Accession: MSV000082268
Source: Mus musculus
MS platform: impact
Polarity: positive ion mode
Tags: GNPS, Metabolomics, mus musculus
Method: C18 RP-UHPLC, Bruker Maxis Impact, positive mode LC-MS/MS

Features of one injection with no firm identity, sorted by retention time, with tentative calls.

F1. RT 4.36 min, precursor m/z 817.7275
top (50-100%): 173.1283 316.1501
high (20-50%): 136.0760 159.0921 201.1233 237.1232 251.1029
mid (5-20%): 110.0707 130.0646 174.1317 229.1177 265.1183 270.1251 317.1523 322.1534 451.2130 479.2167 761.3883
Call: Low-mass fragments fit 173.1283 C8H17N2O2+, 159.0921 C10H11N2+, 136.0760 C8H10NO+, 130.0646 C9H8N+, 110.0707 C5H8N3+. Often a marker: 159.0921 (tryptophan immonium), 136.0760 (tyrosine immonium); isomers are possible. No formula scored well. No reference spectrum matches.

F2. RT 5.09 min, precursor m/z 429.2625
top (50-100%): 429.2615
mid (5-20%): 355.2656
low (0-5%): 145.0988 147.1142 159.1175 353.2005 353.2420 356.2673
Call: Likely formula C24H38O5 ([M+Na]+, ion C24H38NaO5+). Likely class: Steroids and steroid derivatives. Estimated probability 0.86.
Ranked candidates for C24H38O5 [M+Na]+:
- 3-alpha-7-beta-12-keto, CC(CCC(=O)O)C1CCC2C3C(O)CC4CC(O)CCC4(C)C3CC(=O)C12C (0.20)
- CC1CC(=O)C(C)(CCC(=O)O)C2CCC3(C)C(C(C)CCC(=O)O)CCC3C12 (0.05)
- none of these (0.75)
Assigned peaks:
- 159.1175 = C12H15+
- 356.2673 = C22H37NaO2+•
- 429.2615 = C24H38NaO5+ precursor

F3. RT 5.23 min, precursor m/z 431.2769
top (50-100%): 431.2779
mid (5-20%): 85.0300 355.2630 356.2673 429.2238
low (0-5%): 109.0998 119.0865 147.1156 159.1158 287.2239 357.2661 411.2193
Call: Ion formula probably C24H40NaO5+.

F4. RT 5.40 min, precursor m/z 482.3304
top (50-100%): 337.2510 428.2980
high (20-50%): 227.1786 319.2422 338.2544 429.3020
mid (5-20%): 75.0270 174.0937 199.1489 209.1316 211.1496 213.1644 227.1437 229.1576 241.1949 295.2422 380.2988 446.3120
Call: Tentatively CSCCNC(=O)CCC(C)C1CCC2C3C(O)CC4CC(O)CCC4(C)C3CC(O)C12C (C27H47NO4S, [M+H]+). Likely class: Steroids and steroid derivatives. Estimated probability 0.52.
Ranked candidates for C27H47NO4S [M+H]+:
- CSCCNC(=O)CCC(C)C1CCC2C3C(O)CC4CC(O)CCC4(C)C3CC(O)C12C (0.52)
- CSCCNC(=O)CCC(C)C1CCC2C3C(O)C(O)C4CC(O)CCC4(C)C3CCC12C (0.09)
- none of these (0.39)
Assigned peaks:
- 75.0270 = C3H7S+
- 174.0937 = C8H16NOS+
- 199.1489 = C15H19+
- 209.1316 = C16H17+
- 213.1644 = C16H21+
- 227.1437 = C16H19O+
- 227.1786 = C17H23+
- 229.1576 = C16H21O+
- 241.1949 = C18H25+
- 319.2422 = C24H31+ (C3H17NO4S lost)
- 380.2988 = C23H42NOS+ (C4H6O3 lost)
- 428.2980 = C27H42NOS+ (3 H2O lost)

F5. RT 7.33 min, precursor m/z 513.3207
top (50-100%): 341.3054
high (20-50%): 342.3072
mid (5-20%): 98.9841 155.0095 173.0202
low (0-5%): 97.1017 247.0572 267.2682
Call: Probably LPG 18:0, C24H49O9P, as [M+H]+. Estimated probability 0.74.
Assigned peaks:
- 97.1017 = C7H13+
- 98.9841 = H4O4P+
- 155.0095 = C3H8O5P+
- 173.0202 = C3H10O6P+
- 247.0572 = C6H16O8P+
- 341.3054 = C21H41O3+ (C3H9O6P lost)

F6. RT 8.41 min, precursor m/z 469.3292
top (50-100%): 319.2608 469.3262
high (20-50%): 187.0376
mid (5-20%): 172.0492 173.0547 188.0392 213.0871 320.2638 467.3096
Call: Ion formula probably C28H46NaO4+. Another ion of the same compound would help confirm this. Estimated probability 0.90.
Assigned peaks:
- 172.0492 = C9H9NaO2+•
- 319.2608 = C19H36NaO2+ (C9H10O2 lost)
- 469.3262 = C28H46NaO4+ precursor

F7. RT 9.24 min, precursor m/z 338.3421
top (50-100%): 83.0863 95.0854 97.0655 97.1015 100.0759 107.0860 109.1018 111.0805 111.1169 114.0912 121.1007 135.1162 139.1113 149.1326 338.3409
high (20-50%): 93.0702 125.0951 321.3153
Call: Likely formula C22H43NO ([M+H]+, ion C22H44NO+). Likely class: Fatty Acyls. Estimated probability 0.96.
Assigned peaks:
- 83.0863 = C6H11+
- 93.0702 = C7H9+
- 95.0854 = C7H11+
- 97.0655 = C6H9O+
- 97.1015 = C7H13+
- 100.0759 = C5H10NO+
- 107.0860 = C8H11+
- 109.1018 = C8H13+
- 111.0805 = C7H11O+
- 111.1169 = C8H15+
- 114.0912 = C6H12NO+
- 121.1007 = C9H13+
- 125.0951 = C8H13O+
- 135.1162 = C10H15+
- 139.1113 = C9H15O+ (C13H29N lost)
- 149.1326 = C11H17+ (C11H27NO lost)
- 321.3153 = C22H41O+ (NH3 lost)
- 338.3409 = C22H44NO+ precursor

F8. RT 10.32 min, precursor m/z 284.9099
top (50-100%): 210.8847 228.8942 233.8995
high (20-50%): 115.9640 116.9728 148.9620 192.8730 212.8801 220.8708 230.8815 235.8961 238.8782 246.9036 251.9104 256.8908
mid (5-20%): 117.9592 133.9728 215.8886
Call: Reads as inorganic or metal-containing ion. Estimated probability 0.80.
